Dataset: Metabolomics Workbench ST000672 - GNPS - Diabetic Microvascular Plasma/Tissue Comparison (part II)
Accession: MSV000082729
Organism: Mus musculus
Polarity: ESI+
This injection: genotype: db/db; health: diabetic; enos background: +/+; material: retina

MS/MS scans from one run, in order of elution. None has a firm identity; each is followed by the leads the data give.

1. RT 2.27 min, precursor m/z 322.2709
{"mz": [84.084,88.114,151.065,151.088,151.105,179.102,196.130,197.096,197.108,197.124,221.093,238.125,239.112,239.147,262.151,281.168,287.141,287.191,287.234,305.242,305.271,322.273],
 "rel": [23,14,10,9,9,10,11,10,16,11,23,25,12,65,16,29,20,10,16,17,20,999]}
The ion is C18H37NNaO2+. Another ion of the same compound would help confirm this.

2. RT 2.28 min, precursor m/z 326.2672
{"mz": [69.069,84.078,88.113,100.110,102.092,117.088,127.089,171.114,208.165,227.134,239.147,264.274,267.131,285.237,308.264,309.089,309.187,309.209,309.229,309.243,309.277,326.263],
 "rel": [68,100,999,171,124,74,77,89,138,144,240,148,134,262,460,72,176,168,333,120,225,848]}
Fragments with one fitting formula: 88.113 C5H14N+, 69.069 C5H9+.

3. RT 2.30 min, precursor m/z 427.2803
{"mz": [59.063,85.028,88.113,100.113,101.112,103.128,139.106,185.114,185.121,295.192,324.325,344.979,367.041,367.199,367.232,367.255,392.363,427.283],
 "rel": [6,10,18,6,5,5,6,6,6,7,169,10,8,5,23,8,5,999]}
Tentative composition C25H40NaO4+. Another ion of the same compound would help confirm this.

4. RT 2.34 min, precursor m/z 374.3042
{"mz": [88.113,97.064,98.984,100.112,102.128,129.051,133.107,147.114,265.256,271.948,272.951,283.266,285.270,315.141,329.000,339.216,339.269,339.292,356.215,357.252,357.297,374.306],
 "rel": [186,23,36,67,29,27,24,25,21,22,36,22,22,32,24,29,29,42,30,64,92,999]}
Tentative composition C24H40NO2+. A better scan would help confirm this.

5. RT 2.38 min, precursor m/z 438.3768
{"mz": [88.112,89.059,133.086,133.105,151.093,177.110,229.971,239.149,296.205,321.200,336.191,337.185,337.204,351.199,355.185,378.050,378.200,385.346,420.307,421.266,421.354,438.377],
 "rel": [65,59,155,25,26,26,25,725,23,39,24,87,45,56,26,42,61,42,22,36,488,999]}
Likely formula C23H48O6 ([M+NH4]+, ion C23H52NO6+). Likely class: Organooxygen compounds. A better scan would help confirm this.
Ranked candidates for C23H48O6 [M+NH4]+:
  2-[2-[2-[2-(2-tridecoxyethoxy)ethoxy]ethoxy]ethoxy]ethanol, CCCCCCCCCCCCCOCCOCCOCCOCCOCCO, p=0.33
  something else, p=0.67
Peak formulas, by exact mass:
  239.149: C10H23O6+
  421.354: C23H49O6+ loss of NH3
  438.377: precursor

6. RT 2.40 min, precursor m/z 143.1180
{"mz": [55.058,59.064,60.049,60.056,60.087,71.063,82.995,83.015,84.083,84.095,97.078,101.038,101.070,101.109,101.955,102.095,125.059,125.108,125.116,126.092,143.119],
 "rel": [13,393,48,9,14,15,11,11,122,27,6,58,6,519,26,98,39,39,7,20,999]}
Tentative composition C7H15N2O+. Another ion of the same compound would help confirm this.

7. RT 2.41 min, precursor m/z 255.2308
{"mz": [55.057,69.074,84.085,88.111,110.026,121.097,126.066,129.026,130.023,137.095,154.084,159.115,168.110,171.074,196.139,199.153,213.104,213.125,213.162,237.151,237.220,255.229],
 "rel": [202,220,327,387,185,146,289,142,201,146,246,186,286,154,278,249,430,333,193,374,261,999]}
Losses from the precursor: H2O to 237.220.

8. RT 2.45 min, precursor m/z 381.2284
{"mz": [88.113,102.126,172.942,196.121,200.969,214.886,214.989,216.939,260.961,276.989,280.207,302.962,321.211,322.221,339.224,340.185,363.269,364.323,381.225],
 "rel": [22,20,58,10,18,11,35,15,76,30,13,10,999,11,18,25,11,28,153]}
Tentative formulas, best first: C22H29N4O2+, score 0.19.
